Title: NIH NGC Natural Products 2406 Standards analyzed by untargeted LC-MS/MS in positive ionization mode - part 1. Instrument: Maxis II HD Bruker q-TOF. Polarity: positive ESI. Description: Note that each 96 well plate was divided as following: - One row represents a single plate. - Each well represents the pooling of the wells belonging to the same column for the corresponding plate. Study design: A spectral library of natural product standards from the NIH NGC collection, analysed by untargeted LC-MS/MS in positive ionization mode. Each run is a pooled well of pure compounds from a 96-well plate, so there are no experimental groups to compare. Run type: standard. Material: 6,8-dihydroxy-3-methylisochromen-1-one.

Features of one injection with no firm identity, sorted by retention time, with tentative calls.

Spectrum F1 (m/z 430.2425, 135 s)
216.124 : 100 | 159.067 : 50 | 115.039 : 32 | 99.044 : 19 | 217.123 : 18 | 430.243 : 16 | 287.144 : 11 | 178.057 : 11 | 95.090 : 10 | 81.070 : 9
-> [M+H]+ of C21H35NO8, probably COC(=O)CCC(=O)OCCN1C(C)(C)CC(OC(=O)CCC(=O)OC)CC1(C)C. A better scan would help confirm this.
Peak assignments: 430.243: C21H36NO8+ precursor; 217.123: C14H17O2+; 216.124: C10H18NO4+; 115.039: C5H7O3+ from *C(=O)CCC(=O)OC; 99.044: C5H7O2+; 81.070: C6H9+
Ranked candidates for C21H35NO8 [M+H]+: COC(=O)CCC(=O)OCCN1C(C)(C)CC(OC(=O)CCC(=O)OC)CC1(C)C (0.72); not listed (0.28)

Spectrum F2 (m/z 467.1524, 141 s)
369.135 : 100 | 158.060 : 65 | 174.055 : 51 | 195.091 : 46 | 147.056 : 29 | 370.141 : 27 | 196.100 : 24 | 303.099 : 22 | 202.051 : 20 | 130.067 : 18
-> The ion is C22H27O11+. A better scan would help confirm this. Some main peaks are unassigned, so the spectrum may be mixed.

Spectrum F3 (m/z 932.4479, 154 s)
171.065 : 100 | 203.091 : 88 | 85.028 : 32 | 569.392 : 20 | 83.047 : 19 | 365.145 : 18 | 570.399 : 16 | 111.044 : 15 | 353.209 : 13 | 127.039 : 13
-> Tentatively Acetylthevetin A, COC1C(OC2OC(COC3OC(CO)C(O)C(O)C3O)C(O)C(O)C2O)C(C)OC(OC2CCC3(C=O)C(CCC4C3CCC3(C)C(C5=CC(=O)OC5)CCC43O)C2)C1OC(C)=O or a related isomer (C44H66O20, [M+NH4]+).
Peak assignments: 570.399: C31H56NO8+; 569.392: C28H57O11+; 365.145: C15H25O10+; 353.209: C23H29O3+; 203.091: C9H15O5+; 171.065: C8H11O4+; 127.039: C6H7O3+; 111.044: C6H7O2+; 85.028: C4H5O2+
Ranked candidates for C44H66O20 [M+NH4]+: Acetylthevetin A, COC1C(OC2OC(COC3OC(CO)C(O)C(O)C3O)C(O)C(O)C2O)C(C)OC(OC2CCC3(C=O)C(CCC4C3CCC3(C)C(C5=CC(=O)OC5)CCC43O)C2)C1OC(C)=O (0.25); COC1C(OC2OC(COC3OC(CO)C(O)C(O)C3O)C(O)C(O)C2O)C(C)OC(OC2CCC3(C)C(C2)CC2OC24C3CCC2(C)C(C3=CC(=O)OC3)CCC24O)C1OC(C)=O (0.10); COC1C(OC2OC(CO)C(OC3OC(CO)C(O)C(O)C3O)C(O)C2O)C(C)OC(OC2CCC3(C=O)C(CCC4C3CCC3(C)C(C5=CC(=O)OC5)CCC43O)C2)C1OC(C)=O (in silico) (0.10); not listed (0.55)

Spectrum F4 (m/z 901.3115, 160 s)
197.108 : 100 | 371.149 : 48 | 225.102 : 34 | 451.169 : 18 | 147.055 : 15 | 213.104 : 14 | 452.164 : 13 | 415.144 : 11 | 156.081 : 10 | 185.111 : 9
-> Tentatively CC1(C)C(=O)N2c3ccccc3C(O)(CC(C(=O)O)n3cnc4ccccc4c3=O)C2N1O (C23H22N4O6, [2M+H]+). This ion alone may not settle the call.
Peak assignments: 225.102: C14H13N2O+; 197.108: C13H13N2+; 156.081: C11H10N+; 147.055: C8H7N2O+

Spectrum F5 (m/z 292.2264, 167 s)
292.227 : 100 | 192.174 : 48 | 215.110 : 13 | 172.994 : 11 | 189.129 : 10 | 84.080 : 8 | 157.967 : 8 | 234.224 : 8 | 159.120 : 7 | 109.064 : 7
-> Tentative composition C18H30NO2+. A better scan would help confirm this.
Peak assignments: 292.227: C18H30NO2+ precursor; 234.224: C16H28N+ (C2H2O2 lost); 192.174: C13H22N+; 189.129: C13H17O+; 109.064: C7H9O+; 84.080: C5H10N+

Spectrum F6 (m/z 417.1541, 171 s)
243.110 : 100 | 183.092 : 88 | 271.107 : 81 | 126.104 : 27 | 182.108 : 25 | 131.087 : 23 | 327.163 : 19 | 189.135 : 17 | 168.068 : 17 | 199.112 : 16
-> Tentative composition C23H21N4O4+.
Peak assignments: 327.163: C21H19N4+ (C2H2O4 lost); 271.107: C15H15N2O3+; 199.112: C14H15O+; 183.092: C12H11N2+; 131.087: C10H11+
Ranked candidates: Tryptoquivaline Q, CC1(C)NC2N(C1=O)c1ccccc1C2(O)CC(C(=O)O)n1cnc2ccccc2c1=O as [M+H-H2O]+ (0.30); Tryptoquivaline U, CC1(C)NC2N(C1=O)c1ccccc1C21CC(n2cnc3ccccc3c2=O)C(=O)O1 as [M+H]+ (0.05); not listed (0.65)

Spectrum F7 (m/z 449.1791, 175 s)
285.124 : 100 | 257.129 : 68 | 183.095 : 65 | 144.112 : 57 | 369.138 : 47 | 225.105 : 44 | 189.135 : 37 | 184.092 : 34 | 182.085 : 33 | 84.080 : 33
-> C24H25N4O5+; most likely C24H24N4O5 as [M+H]+. No structure assigned.
Peak assignments: 369.138: C22H17N4O2+ (C2H8O3 lost); 285.124: C16H17N2O3+; 257.129: C15H17N2O2+; 225.105: C14H13N2O+; 184.092: C4H14N3O5+; 144.112: C6H14N3O+; 84.080: C5H10N+
Ranked candidates for C24H24N4O5 [M+H]+: Tryptoquivaline P, COC(=O)C(CC1(O)c2ccccc2N2C(=O)C(C)(C)NC21)n1cnc2ccccc2c1=O (0.39); not listed (0.61)

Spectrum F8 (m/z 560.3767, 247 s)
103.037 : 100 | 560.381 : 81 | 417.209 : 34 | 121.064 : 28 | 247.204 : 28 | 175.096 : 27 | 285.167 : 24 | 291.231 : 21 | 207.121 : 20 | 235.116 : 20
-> Tentatively CCCCCCCCCc1ccc(OCCOCCOCCOCCOCCOCCOCC(=O)O)cc1 or a related isomer (C29H50O9, [M+NH4]+). A better scan would help confirm this.
Peak assignments: 560.381: C29H54NO9+ precursor; 417.209: C20H33O9+; 291.231: C19H31O2+; 247.204: C17H27O+; 235.116: C10H19O6+; 207.121: C9H19O5+; 175.096: C8H15O4+; 121.064: C8H9O+; 103.037: C4H7O3+
Ranked candidates for C29H50O9 [M+NH4]+: CCCCCCCCCc1ccc(OCCOCCOCCOCCOCCOCCOCC(=O)O)cc1 (0.21); CCC(C)CCC(CC)c1ccc(OCCOCCOCCOCCOCCOCCOCC(=O)O)cc1 (0.08); not listed (0.71)

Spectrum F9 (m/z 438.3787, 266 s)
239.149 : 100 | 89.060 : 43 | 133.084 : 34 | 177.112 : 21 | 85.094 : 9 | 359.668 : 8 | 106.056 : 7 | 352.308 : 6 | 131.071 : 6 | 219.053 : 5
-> C23H52NO6+; most likely C23H48O6 as [M+NH4]+. No structure assigned.
Peak assignments: 239.149: C10H23O6+; 131.071: C6H11O3+
Ranked candidates for C23H48O6 [M+NH4]+: 2-[2-[2-[2-(2-tridecoxyethoxy)ethoxy]ethoxy]ethoxy]ethanol, CCCCCCCCCCCCCOCCOCCOCCOCCOCCO (0.15); CCCCCCCCCCCC(C)OCCOCCOCCOCCOCCO (in silico) (0.05); not listed (0.80)

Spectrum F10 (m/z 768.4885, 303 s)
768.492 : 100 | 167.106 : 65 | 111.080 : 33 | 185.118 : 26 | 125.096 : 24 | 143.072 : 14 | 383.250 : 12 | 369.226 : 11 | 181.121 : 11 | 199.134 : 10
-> [M+NH4]+ of C41H66O12, probably Monactin, CCC1CC2CCC(O2)C(C)C(=O)OC(C)CC2CCC(O2)C(C)C(=O)OC(C)CC2CCC(O2)C(C)C(=O)OC(C)CC2CCC(O2)C(C)C(=O)O1. Class: Macrolides and analogues.
Peak assignments: 768.492: C41H70NO12+ precursor; 199.134: C11H19O3+; 185.118: C10H17O3+; 181.121: C11H17O2+; 167.106: C10H15O2+; 143.072: C7H11O3+; 125.096: C8H13O+; 111.080: C7H11O+
Ranked candidates for C41H66O12 [M+NH4]+: Monactin, CCC1CC2CCC(O2)C(C)C(=O)OC(C)CC2CCC(O2)C(C)C(=O)OC(C)CC2CCC(O2)C(C)C(=O)OC(C)CC2CCC(O2)C(C)C(=O)O1 (0.89); not listed (0.11)

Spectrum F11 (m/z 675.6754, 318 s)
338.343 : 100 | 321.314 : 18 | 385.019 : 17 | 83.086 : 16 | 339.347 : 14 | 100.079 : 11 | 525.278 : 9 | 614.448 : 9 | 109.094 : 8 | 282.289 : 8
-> Probably FA 22:1 amide, C22H43NO, as [2M+H]+. This ion alone may not settle the call.
Peak assignments: 338.343: C22H44NO+; 321.314: C22H41O+; 83.086: C6H11+

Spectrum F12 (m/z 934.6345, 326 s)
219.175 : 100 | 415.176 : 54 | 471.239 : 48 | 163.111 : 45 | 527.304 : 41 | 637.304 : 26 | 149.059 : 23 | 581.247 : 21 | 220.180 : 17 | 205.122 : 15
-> [M+NH4]+ of C56H84O10, probably CC(C)(C)c1cc(CCC(=O)OCC(CO)(COC(=O)CCc2cc(C(C)(C)C)c(O)c(C(C)(C)C)c2)COC(=O)CCc2cc(C(C)(C)C)c(O)c(C(C)(C)C)c2)cc(C(C)(C)C)c1O.
Peak assignments: 637.304: C36H45O10+; 527.304: C31H43O7+; 471.239: C27H35O7+; 415.176: C23H27O7+; 219.175: C15H23O+ from *Cc1cc(C(C)(C)C)c(O)c(C(C)(C)C)c1; 205.122: C13H17O2+; 163.111: C11H15O+; 149.059: C9H9O2+
Ranked candidates for C56H84O10 [M+NH4]+: CC(C)(C)c1cc(CCC(=O)OCC(CO)(COC(=O)CCc2cc(C(C)(C)C)c(O)c(C(C)(C)C)c2)COC(=O)CCc2cc(C(C)(C)C)c(O)c(C(C)(C)C)c2)cc(C(C)(C)C)c1O (0.72); not listed (0.28)

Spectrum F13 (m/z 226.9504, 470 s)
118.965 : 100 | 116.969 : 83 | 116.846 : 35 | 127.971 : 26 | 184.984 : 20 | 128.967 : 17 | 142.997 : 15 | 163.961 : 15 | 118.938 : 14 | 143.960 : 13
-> Likely inorganic or metal-containing ion. A better scan would help confirm this.
